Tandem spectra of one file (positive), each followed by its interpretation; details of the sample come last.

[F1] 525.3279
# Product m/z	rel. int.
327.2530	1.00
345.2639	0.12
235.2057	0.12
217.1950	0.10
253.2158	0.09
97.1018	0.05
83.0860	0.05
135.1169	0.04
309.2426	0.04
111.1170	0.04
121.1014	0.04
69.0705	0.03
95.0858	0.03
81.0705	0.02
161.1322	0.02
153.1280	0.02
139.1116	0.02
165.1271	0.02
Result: A weak lead: MGMG 16:0;O2, C25H48O11, [M+H]+. Confidence 0.74. Observed at 5.2 min.
Assigned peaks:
- 345.2639 = C19H37O5+
- 327.2530 = C19H35O4+
- 253.2158 = C16H29O2+
- 235.2057 = C16H27O+
- 217.1950 = C16H25+
- 135.1169 = C10H15+
- 111.1170 = C8H15+
- 97.1018 = C7H13+
- 83.0860 = C6H11+

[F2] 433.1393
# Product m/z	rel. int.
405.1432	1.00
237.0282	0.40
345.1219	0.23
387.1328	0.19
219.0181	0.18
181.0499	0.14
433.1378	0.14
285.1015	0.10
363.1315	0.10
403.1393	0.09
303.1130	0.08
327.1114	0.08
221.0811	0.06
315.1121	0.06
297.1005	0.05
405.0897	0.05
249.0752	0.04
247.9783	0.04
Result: Reads as metal adduct ion. Confidence 0.71. Observed at 5.5 min.

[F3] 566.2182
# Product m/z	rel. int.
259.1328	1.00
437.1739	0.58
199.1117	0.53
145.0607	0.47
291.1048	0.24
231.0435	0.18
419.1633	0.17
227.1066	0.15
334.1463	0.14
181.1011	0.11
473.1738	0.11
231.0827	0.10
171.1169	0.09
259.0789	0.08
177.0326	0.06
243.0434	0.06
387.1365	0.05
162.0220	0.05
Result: Likely formula C26H35N3O9S ([M+H]+, ion C26H36N3O9S+). Class: Carboxylic acids and derivatives. Confidence 0.84. Observed at 5.8 min.
Assigned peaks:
- 473.1738 = C24H29N2O6S+ (loss of C2H7NO3)
- 437.1739 = C21H29N2O6S+
- 419.1633 = C21H27N2O5S+
- 387.1365 = C20H23N2O4S+
- 334.1463 = C18H24NO3S+
- 291.1048 = C16H19O3S+
- 259.1328 = C16H19O3+
- 259.0789 = C15H15O2S+
- 231.0827 = C5H15N2O8+
- 199.1117 = C14H15O+
- 177.0326 = C5H9N2O3S+
- 171.1169 = C13H15+
- 162.0220 = C5H8NO3S+
- 145.0607 = C5H9N2O3+

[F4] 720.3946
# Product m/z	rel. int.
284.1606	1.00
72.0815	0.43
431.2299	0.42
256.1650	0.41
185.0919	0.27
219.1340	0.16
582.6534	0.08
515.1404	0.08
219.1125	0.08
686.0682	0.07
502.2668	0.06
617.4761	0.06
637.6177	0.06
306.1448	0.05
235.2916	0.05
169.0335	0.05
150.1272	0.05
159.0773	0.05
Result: Tentative composition C36H59NNaO12+. Another ion of the same compound would help confirm this. Confidence 0.88. Observed at 5.8 min.
Assigned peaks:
- 502.2668 = C24H40NO10+
- 169.0335 = C4H9O7+
- 159.0773 = C9H12NaO+
- 150.1272 = C10H16N+
- 72.0815 = C4H10N+

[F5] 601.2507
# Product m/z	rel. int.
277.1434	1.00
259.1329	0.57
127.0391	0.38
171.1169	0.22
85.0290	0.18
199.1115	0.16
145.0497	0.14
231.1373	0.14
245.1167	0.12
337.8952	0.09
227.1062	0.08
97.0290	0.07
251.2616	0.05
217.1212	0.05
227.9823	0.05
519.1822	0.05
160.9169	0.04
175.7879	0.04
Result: Tentative composition C28H41O14+. Confidence 0.89. Observed at 6.3 min.
Assigned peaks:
- 277.1434 = C16H21O4+
- 259.1329 = C16H19O3+
- 245.1167 = C15H17O3+
- 231.1373 = C15H19O2+
- 227.1062 = C15H15O2+
- 199.1115 = C14H15O+
- 171.1169 = C13H15+
- 145.0497 = C6H9O4+
- 127.0391 = C6H7O3+
- 97.0290 = C5H5O2+
- 85.0290 = C4H5O2+

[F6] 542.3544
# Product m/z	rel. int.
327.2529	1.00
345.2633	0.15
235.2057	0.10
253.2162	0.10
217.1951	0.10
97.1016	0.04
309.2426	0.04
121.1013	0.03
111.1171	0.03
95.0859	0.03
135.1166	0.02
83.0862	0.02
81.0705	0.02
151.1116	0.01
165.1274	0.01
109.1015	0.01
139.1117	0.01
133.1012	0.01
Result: Ion formula C25H52NO11+; adduct and structure open. Another ion of the same compound would help confirm this. Much of the strong signal is not assigned to this ion. Observed at 5.2 min.

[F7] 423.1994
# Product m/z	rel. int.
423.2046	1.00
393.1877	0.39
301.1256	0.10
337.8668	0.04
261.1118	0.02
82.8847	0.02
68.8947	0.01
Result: Tentative composition C20H32NaO8+. Confidence 0.87. Observed at 5.4 min.
Assigned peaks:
- 393.1877 = C19H30NaO7+ (loss of CH2O)
- 301.1256 = C12H22NaO7+

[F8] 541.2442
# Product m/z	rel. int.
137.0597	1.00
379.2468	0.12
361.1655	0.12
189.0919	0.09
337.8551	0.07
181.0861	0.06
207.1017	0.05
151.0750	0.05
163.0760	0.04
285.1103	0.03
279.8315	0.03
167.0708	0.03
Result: Tentative composition C30H37O9+. Confidence 0.57. Observed at 5.4 min.
Assigned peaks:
- 361.1655 = C20H25O6+
- 207.1017 = C12H15O3+
- 189.0919 = C12H13O2+
- 181.0861 = C10H13O3+
- 151.0750 = C9H11O2+
- 137.0597 = C8H9O2+
Chance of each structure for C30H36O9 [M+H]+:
- COc1cc(CC(CO)C(CO)Cc2cc(OC)c3c(c2)C(CO)C(c2ccc(O)c(OC)c2)O3)ccc1O: 0.13
- COc1cc(CCC(=O)OCC(Cc2ccc(O)c(OC)c2)C(CO)Cc2ccc(O)c(OC)c2)ccc1O: 0.07
- none of these: 0.80

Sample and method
Sample origin: Camellia japonica
Instrument: Orbitrap Fusion
This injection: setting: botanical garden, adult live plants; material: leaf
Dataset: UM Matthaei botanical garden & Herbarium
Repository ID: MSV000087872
